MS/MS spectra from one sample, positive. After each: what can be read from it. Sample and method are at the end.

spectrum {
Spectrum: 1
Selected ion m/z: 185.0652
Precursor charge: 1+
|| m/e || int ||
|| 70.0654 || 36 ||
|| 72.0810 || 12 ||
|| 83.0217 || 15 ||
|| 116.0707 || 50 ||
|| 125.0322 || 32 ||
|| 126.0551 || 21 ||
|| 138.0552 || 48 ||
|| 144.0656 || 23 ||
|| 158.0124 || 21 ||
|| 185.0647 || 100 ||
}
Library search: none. No confident formula. Small ions: 116.0707 C5H10NO2+. Retention 19 s.

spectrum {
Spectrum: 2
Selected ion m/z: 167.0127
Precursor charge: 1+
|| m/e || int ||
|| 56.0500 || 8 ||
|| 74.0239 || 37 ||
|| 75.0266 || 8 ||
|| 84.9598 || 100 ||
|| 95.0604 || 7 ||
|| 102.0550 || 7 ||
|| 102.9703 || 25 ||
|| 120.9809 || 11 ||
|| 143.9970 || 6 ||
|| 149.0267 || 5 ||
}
Likely calcium adduct ion: CaC5H7N2O2+. This scan alone may not settle the call. Estimated probability 0.87. Retention 20 s.

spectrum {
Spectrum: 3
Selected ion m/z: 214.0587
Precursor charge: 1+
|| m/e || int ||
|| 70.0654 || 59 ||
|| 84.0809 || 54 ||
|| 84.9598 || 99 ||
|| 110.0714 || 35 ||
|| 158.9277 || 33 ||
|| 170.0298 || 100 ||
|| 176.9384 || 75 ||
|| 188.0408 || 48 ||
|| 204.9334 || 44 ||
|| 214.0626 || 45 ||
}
The ion is C6H13KN3O3+. This scan alone may not settle the call. Some main peaks are unassigned, so the spectrum may be mixed. Retention 20 s.

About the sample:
Species: Mus musculus
Acquired on: Q-Exactive
Preparation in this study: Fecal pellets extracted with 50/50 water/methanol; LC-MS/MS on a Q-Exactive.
This injection: dose: 4 weeks; material: feces; extract: 50/50 water/methanol; time: collection 2; latitude and longitude as deposited: 32.84 N, 117.26 W; cage: 11; genotype: LDLR knockout; treatment: room air control; medium: high-fat diet; setting: On counter
Project: Mouse Fecal Metabolites
Tags: Mouse, Fecal, Feces
MassIVE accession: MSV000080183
